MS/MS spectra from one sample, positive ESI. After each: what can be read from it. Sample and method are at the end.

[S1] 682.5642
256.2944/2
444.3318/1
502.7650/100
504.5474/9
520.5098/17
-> Likely inorganic or metal-containing ion. This scan alone may not settle the call. Observed at 19.2 min.

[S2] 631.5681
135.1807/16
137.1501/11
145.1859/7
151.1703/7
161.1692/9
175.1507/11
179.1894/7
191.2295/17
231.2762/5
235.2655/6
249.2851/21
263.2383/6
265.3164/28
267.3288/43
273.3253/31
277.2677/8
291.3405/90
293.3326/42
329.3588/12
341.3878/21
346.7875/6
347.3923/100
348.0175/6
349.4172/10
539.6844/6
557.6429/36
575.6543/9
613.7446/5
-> Best ion formula, uncertain: C41H75O4+. This scan alone may not settle the call. Much of the strong signal is not assigned to this ion. Observed at 19.2 min.

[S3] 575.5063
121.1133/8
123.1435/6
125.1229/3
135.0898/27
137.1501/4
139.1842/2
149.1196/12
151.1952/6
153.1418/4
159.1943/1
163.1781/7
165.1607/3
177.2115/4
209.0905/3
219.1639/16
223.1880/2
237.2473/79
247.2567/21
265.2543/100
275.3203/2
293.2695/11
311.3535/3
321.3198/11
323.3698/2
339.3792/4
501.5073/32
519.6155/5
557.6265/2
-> Best ion formula, uncertain: C37H67O4+. Much of the strong signal is not assigned to this ion. Observed at 19.4 min.

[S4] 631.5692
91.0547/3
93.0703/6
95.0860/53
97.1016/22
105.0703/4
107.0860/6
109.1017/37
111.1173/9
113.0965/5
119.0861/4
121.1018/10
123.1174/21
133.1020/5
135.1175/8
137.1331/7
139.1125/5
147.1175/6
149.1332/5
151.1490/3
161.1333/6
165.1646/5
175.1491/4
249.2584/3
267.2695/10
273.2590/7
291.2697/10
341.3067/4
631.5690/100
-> C41H75O4+; most likely C41H76O5 as [M+H-H2O]+. No structure assigned. Observed at 19.4 min.
Peaks: 631.5690: C41H75O4+ (precursor); 341.3067: C21H41O3+; 291.2697: C20H35O+; 273.2590: C20H33+; 267.2695: C18H35O+; 249.2584: C18H33+; 175.1491: C13H19+; 165.1646: C12H21+; 161.1333: C12H17+; 151.1490: C11H19+; 149.1332: C11H17+; 147.1175: C11H15+; 139.1125: C9H15O+; 137.1331: C10H17+; 135.1175: C10H15+; 133.1020: C10H13+; 123.1174: C9H15+; 121.1018: C9H13+; 119.0861: C9H11+; 113.0965: C7H13O+; 111.1173: C8H15+; 109.1017: C8H13+; 107.0860: C8H11+; 105.0703: C8H9+; 97.1016: C7H13+; 95.0860: C7H11+; 93.0703: C7H9+; 91.0547: C7H7+

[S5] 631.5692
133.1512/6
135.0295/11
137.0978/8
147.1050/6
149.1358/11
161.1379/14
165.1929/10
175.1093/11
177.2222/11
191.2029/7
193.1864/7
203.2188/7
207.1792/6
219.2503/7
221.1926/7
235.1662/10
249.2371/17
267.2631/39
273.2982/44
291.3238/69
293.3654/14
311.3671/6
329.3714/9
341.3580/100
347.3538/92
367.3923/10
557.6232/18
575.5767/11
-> Best ion formula, uncertain: C41H75O4+. Much of the strong signal is not assigned to this ion. Observed at 19.4 min.

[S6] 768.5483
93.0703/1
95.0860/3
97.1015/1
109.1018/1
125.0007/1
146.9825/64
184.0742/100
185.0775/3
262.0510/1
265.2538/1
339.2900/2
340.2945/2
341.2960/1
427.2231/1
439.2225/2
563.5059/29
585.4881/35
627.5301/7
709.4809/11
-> Best ion formula, uncertain: C43H77NO8P+. The selected precursor is its M+2 isotope peak. Observed at 19.5 min.

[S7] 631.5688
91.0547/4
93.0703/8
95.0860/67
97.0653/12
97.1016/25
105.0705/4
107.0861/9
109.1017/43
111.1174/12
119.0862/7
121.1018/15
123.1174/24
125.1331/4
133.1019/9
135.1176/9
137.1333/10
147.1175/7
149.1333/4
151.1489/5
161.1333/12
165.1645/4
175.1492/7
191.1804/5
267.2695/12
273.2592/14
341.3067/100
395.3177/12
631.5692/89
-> C41H75O4+; most likely C41H76O5 as [M+H-H2O]+. No structure assigned. Observed at 19.5 min.
Peaks: 631.5692: C41H75O4+ (precursor); 395.3177: C24H43O4+; 341.3067: C21H41O3+; 273.2592: C20H33+; 267.2695: C18H35O+; 191.1804: C14H23+; 175.1492: C13H19+; 161.1333: C12H17+; 151.1489: C11H19+; 149.1333: C11H17+; 147.1175: C11H15+; 137.1333: C10H17+; 135.1176: C10H15+; 133.1019: C10H13+; 125.1331: C9H17+; 123.1174: C9H15+; 121.1018: C9H13+; 119.0862: C9H11+; 111.1174: C8H15+; 109.1017: C8H13+; 107.0861: C8H11+; 105.0705: C8H9+; 97.1016: C7H13+; 97.0653: C6H9O+; 95.0860: C7H11+; 93.0703: C7H9+

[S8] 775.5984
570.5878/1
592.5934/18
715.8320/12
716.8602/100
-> Best ion formula, uncertain: C42H84N2O8P+. Much of the strong signal is not assigned to this ion. Observed at 19.6 min.

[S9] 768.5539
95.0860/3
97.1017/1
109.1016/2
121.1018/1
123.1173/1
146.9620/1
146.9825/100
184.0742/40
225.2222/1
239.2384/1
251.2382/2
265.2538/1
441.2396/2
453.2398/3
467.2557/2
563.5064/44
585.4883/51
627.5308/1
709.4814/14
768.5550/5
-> C41H80NNaO8P+; most likely C41H80NO8P as [M+Na]+. No structure assigned. Observed at 19.6 min.
Peaks: 768.5550: C41H80NNaO8P+ (precursor); 709.4814: C38H71NaO8P+ (C3H9N lost); 563.5064: C36H67O4+; 146.9825: C2H5NaO4P+

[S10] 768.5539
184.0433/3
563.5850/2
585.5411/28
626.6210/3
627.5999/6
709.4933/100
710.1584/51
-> Best ion formula, uncertain: C41H80NNaO8P+. This scan alone may not settle the call. Much of the strong signal is not assigned to this ion. Observed at 19.6 min.

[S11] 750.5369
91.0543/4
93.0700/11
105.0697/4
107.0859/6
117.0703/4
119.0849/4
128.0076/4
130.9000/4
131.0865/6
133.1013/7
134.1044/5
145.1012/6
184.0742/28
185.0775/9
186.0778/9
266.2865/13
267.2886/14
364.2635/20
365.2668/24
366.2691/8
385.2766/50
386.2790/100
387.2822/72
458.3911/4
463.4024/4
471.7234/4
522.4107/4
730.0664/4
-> Fragments with one fitting formula: 145.1012 C11H13+, 133.1013 C10H13+, 131.0865 C10H11+, 107.0859 C8H11+, 93.0700 C7H9+. No confident formula. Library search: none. Observed at 19.8 min.

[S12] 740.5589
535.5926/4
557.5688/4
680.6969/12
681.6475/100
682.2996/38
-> Best ion formula, uncertain: C40H80NNaO7P+. This scan alone may not settle the call. Much of the strong signal is not assigned to this ion. Observed at 19.9 min.

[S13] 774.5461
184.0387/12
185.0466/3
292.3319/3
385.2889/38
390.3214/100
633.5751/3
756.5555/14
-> Best ion formula, uncertain: C45H77NO7P+. This scan alone may not settle the call. Observed at 19.9 min.

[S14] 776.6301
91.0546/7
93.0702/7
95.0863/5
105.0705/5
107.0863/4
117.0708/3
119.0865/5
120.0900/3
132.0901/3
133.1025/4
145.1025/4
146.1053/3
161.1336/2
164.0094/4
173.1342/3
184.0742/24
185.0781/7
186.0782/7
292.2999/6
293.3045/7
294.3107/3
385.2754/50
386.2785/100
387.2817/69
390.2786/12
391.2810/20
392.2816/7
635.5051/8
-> Fragments with one fitting formula: 119.0865 C9H11+, 95.0863 C7H11+, 93.0702 C7H9+, 91.0546 C7H7+. No confident formula. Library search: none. Observed at 20.0 min.

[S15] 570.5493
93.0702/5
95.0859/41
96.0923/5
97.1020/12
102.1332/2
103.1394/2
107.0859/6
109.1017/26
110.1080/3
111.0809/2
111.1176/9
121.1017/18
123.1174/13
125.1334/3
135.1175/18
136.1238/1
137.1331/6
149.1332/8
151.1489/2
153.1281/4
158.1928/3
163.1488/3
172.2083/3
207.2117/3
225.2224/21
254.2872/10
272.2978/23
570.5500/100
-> Fragments with one fitting formula: 163.1488 C12H19+, 153.1281 C10H17O+, 151.1489 C11H19+, 149.1332 C11H17+, 137.1331 C10H17+, 135.1175 C10H15+, 125.1334 C9H17+, 123.1174 C9H15+, 121.1017 C9H13+, 111.1176 C8H15+, 111.0809 C7H11O+, 109.1017 C8H13+, 107.0859 C8H11+, 97.1020 C7H13+, 95.0859 C7H11+, 93.0702 C7H9+. No confident formula. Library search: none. Observed at 20.0 min.

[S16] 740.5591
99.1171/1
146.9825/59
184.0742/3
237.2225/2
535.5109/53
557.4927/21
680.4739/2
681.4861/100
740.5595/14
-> Tentatively the lipid PC O-32:1 (C40H80NO7P, [M+Na]+). Observed at 20.1 min.
Peaks: 740.5595: C40H80NNaO7P+ (precursor); 681.4861: C37H71NaO7P+ (C3H9N lost); 557.4927: C35H66NaO3+ (C5H14NO4P lost); 535.5109: C35H67O3+; 146.9825: C2H5NaO4P+

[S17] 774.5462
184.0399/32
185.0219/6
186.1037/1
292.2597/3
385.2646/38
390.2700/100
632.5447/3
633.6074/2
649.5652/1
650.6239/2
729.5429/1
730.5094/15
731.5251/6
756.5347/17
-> Best ion formula, uncertain: C45H77NO7P+. This scan alone may not settle the call. Observed at 20.1 min.
Peaks: 756.5347: C45H75NO6P+ (H2O lost); 185.0219: C4H10O6P+; 184.0399: C11H6NO2+

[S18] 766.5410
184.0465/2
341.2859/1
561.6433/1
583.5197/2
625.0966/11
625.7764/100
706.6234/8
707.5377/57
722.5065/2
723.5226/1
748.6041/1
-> Best ion formula, uncertain: C43H77NO8P+. Much of the strong signal is not assigned to this ion. Observed at 20.1 min.

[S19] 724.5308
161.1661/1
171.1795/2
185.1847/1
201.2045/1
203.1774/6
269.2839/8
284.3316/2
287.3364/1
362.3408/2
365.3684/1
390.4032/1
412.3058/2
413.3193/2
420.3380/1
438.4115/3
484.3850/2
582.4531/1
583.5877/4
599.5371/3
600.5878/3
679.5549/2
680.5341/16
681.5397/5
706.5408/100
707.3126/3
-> Best ion formula, uncertain: C41H75NO7P+. This scan alone may not settle the call. Much of the strong signal is not assigned to this ion. Observed at 20.2 min.

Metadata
Organism or sample type: Homo sapiens
Mass spectrometer: LTQ Orbitrap Velos
Time: 48 h
Material: cells
Treatment: viral protein orf9b plasmid
Strain: HEK293T
Project: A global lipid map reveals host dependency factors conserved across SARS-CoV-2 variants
